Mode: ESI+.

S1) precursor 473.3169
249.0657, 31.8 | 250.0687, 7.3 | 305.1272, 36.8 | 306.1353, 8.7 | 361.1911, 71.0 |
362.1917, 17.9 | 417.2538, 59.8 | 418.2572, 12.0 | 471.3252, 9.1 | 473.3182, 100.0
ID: Ion C29H46O3P+, likely [M+H]+ of C29H45O3P; structure open. This scan alone may not settle the call. Confidence 0.79. Elutes at 501 s.
Chance of each structure for C29H45O3P [M+H]+: bis(2,4-ditert-butylphenyl) methyl phosphite, COP(Oc1ccc(C(C)(C)C)cc1C(C)(C)C)Oc1ccc(C(C)(C)C)cc1C(C)(C)C (0.21); CC(C)(C)c1ccc(OP(C)(=O)Oc2ccc(C(C)(C)C)cc2C(C)(C)C)c(C(C)(C)C)c1 (0.07); Cc1cc(C(C)(C)C)c(OP(O)Oc2ccc(C(C)(C)C)cc2C(C)(C)C)c(C(C)(C)C)c1 (0.03); other (0.69)
Peaks: m/z 249.0657 C13H14O3P+; m/z 361.1911 C21H30O3P+; m/z 417.2538 C25H38O3P+ loss of C4H8; m/z 473.3182 C29H46O3P+ precursor

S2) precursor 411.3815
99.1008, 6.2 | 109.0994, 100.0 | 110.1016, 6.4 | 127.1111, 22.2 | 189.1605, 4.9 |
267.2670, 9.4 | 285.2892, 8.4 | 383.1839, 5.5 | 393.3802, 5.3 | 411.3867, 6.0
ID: Ion formula C26H51O3+; adduct and structure open. This scan alone may not settle the call. Some main peaks are unassigned, so the spectrum may be mixed. Elutes at 501 s.

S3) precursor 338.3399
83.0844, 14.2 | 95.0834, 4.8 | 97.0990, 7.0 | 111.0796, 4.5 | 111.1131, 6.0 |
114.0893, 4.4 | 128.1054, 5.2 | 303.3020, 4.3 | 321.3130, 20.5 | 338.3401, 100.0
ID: Ion formula C22H44NO+; adduct and structure open. This scan alone may not settle the call. Elutes at 504 s.

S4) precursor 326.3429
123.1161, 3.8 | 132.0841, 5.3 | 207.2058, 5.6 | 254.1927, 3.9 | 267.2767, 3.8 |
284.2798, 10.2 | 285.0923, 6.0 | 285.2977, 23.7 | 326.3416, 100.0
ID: Tentative composition C21H44NO+. This scan alone may not settle the call. Elutes at 507 s.

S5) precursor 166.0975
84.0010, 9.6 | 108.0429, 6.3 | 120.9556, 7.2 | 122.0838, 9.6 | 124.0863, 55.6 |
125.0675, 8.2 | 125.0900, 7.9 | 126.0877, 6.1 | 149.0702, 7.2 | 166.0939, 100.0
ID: Ranked ion formulas (unconfirmed): C8H12N3O+ 0.77. If right, neutral C8H11N3O, [M+H]+. Assuming C8H12N3O+: main product ions: 149.0702 C8H9N2O+, 124.0863 C6H10N3+. Losses from the precursor: NH3 to 149.0702, C2H2O to 124.0863. Elutes at 507 s.

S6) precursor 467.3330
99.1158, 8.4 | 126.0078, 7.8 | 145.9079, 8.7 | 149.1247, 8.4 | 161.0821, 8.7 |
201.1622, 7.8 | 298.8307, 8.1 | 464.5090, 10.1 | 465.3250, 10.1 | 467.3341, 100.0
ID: Tentative composition C25H48NaO6+. Another ion of the same compound would help confirm this. Elutes at 510 s.

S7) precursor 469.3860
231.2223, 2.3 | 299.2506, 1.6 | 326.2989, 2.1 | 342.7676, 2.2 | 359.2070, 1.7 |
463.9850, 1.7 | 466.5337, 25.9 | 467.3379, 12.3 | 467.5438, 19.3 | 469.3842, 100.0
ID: Tentative composition C26H54NaO5+. Another ion of the same compound would help confirm this. Elutes at 512 s.

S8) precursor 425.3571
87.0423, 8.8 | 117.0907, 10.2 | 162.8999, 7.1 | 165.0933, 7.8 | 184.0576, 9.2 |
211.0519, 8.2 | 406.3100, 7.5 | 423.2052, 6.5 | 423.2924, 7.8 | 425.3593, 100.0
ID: Tentative composition C24H50NaO4+. Another ion of the same compound would help confirm this. Elutes at 513 s.

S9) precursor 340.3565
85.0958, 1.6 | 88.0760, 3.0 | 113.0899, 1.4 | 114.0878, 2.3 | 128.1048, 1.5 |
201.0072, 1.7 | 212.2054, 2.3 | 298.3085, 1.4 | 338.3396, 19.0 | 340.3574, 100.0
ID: Tentative composition C22H46NO+. Elutes at 514 s.

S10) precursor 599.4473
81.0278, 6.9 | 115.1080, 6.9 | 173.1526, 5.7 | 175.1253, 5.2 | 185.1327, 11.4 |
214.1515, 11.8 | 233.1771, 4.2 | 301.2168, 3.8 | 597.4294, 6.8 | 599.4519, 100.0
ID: Tentative composition C32H64NaO8+. Another ion of the same compound would help confirm this. Elutes at 518 s.

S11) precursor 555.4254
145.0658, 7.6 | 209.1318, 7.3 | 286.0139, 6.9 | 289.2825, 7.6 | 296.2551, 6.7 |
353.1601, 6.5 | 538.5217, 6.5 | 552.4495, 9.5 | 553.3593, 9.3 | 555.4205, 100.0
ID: Tentative composition C30H60NaO7+. This scan alone may not settle the call. Elutes at 519 s.

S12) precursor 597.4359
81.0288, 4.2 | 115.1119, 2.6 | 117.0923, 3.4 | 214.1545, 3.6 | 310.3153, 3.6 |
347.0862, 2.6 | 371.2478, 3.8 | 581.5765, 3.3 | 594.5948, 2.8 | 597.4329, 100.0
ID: Tentative composition C32H62NaO8+. Another ion of the same compound would help confirm this. Elutes at 520 s.

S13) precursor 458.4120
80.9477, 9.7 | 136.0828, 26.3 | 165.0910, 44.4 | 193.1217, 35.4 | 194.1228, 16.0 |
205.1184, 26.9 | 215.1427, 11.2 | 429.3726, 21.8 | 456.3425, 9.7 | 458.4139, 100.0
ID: Not annotated. Elutes at 520 s.

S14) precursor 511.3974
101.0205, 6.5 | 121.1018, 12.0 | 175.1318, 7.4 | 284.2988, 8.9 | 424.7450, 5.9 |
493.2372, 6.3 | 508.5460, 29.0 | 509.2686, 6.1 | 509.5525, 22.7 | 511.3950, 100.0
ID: Tentative composition C28H56NaO6+. This scan alone may not settle the call. Elutes at 521 s.

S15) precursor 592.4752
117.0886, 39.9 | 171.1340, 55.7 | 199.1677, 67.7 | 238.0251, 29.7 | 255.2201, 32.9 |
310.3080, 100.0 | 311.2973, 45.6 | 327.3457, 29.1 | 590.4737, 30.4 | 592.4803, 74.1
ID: Tentative composition C32H66NO8+. This scan alone may not settle the call. Elutes at 522 s.

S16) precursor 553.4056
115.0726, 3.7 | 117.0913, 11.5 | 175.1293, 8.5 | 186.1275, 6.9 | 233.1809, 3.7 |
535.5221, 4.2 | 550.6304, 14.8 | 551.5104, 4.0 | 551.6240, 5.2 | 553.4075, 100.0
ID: Tentative composition C30H58NaO7+. This scan alone may not settle the call. Elutes at 525 s.

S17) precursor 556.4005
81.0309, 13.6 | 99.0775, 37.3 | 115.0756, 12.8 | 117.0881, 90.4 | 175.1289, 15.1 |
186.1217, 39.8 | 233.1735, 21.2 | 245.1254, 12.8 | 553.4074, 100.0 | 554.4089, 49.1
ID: Fragments with one fitting formula: 115.0756 C6H11O2+. Elutes at 527 s.

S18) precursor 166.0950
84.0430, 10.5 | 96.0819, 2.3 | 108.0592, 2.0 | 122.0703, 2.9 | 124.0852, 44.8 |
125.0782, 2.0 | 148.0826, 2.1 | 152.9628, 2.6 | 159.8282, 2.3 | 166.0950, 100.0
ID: Ion C6H13N3NaO+, likely [M+Na]+ of C6H13N3O; structure open. This scan alone may not settle the call. Confidence 0.76. Elutes at 529 s.
Peaks: m/z 124.0852 C4H11N3Na+ loss of C2H2O; m/z 166.0950 C6H13N3NaO+ precursor

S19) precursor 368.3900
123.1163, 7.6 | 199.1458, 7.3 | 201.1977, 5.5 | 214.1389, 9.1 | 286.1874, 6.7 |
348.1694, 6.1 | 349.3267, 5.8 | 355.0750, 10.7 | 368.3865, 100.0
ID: Tentative composition C24H50NO+. This scan alone may not settle the call. Elutes at 531 s.

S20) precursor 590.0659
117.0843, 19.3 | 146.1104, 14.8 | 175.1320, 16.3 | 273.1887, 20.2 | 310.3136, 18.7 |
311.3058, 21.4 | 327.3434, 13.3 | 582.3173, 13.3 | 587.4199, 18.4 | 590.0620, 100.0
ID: Reads as inorganic or metal-containing ion. This scan alone may not settle the call. Confidence 0.77. Elutes at 537 s.

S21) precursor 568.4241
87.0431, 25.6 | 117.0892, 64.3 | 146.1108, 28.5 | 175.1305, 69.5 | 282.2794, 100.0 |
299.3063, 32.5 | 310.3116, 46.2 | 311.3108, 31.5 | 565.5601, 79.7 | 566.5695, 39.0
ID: Fragments with one fitting formula: 87.0431 C4H7O2+. Elutes at 537 s.

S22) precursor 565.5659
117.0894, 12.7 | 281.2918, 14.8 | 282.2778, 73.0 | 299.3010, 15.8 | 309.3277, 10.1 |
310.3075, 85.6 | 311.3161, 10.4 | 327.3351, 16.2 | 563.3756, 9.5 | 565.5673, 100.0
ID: Tentative composition C36H73N2O2+. This scan alone may not settle the call. Elutes at 541 s.

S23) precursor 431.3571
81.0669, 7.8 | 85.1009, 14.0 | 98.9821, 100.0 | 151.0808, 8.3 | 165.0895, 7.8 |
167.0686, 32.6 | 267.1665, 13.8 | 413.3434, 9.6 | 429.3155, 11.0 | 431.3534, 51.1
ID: Fragments with one fitting formula: 85.1009 C6H13+. Elutes at 541 s.

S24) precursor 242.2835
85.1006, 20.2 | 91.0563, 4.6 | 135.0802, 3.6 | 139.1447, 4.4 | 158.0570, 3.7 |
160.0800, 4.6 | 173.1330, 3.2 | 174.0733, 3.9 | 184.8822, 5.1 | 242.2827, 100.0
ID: Ion formula C16H36N+; adduct and structure open. Elutes at 543 s.

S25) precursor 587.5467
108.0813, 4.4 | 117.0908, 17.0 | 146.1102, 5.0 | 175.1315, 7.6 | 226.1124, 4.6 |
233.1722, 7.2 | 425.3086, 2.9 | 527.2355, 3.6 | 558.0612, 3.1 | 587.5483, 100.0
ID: Tentative composition C36H72N2NaO2+. Another ion of the same compound would help confirm this. Elutes at 546 s.

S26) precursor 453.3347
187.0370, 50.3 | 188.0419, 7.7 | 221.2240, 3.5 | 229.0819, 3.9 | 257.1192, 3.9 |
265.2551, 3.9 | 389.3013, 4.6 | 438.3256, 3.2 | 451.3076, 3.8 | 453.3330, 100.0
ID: Tentative composition C30H45O3+. This scan alone may not settle the call. Elutes at 550 s.

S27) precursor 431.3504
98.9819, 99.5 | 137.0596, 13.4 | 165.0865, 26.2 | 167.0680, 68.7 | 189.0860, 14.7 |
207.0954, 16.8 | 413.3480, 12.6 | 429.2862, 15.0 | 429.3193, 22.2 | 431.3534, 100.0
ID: Tentative composition C28H47O3+. This scan alone may not settle the call. Some main peaks are unassigned, so the spectrum may be mixed. Elutes at 550 s.

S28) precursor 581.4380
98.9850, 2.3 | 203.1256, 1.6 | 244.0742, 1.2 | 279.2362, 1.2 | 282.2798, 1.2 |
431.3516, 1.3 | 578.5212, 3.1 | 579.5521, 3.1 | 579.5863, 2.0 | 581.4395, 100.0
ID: Tentative composition C32H62NaO7+. Another ion of the same compound would help confirm this. Elutes at 551 s.

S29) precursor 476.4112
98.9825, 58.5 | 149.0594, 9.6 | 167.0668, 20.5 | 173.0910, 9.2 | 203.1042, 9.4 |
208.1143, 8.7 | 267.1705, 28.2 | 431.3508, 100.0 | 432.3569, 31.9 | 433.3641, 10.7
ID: Tentative composition C30H54NO3+. This scan alone may not settle the call. Elutes at 553 s.

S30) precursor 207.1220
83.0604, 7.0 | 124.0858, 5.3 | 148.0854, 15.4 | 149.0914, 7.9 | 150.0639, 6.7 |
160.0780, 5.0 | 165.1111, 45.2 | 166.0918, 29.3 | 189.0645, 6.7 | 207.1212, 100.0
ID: Losses from the precursor: C2H2O to 165.1111. Fragments with one fitting formula: 149.0914 C5H13N2O3+, 124.0858 C6H10N3+, 83.0604 C4H7N2+. Elutes at 555 s.

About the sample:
Species: Homo sapiens
Acquired on: maXis impact HD
Material: stool (fecal swab)
Method: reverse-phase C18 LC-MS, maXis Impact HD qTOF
Extract: 90% ethanol-water
Study: American Gut Phase 1 - Metabolomics
MassIVE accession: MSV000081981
